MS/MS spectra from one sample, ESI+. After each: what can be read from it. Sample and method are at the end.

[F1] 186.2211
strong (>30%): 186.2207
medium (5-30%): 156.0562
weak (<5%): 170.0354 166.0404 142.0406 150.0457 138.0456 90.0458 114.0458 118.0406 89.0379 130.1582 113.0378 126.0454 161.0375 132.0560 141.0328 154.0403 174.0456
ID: Composition C12H28N+; not identified further. This scan alone may not settle the call. RT = 4.9 min

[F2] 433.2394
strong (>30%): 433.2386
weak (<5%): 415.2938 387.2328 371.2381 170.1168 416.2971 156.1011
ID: Tentative composition C19H38NaO9+. Another ion of the same compound would help confirm this. RT = 4.9 min

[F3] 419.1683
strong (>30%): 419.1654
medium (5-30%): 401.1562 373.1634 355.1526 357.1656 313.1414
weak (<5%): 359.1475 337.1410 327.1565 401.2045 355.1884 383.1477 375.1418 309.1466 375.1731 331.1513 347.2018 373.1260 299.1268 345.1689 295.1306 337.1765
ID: Tentative composition C22H27O8+. Confidence 0.57. RT = 4.9 min.
Annotated peaks: 295.1306 = C19H19O3+ loss of C3H8O5 | 299.1268 = C18H19O4+ loss of C4H8O4 | 309.1466 = C20H21O3+ loss of C2H6O5 | 313.1414 = C19H21O4+ loss of C3H6O4 | 327.1565 = C20H23O4+ loss of C2H4O4 | 331.1513 = C19H23O5+ loss of C3H4O3 | 337.1410 = C21H21O4+ loss of CH6O4 | 355.1526 = C21H23O5+ loss of CH2O2 + H2O | 359.1475 = C20H23O6+ loss of C2H4O2 | 373.1260 = C20H21O7+ loss of C2H6O | 375.1418 = C20H23O7+ loss of C2H4O | 401.1562 = C22H25O7+ loss of H2O | 419.1654 = precursor

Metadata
Source given for the study: environmental samples
Instrument: LTQ Orbitrap Elite
Study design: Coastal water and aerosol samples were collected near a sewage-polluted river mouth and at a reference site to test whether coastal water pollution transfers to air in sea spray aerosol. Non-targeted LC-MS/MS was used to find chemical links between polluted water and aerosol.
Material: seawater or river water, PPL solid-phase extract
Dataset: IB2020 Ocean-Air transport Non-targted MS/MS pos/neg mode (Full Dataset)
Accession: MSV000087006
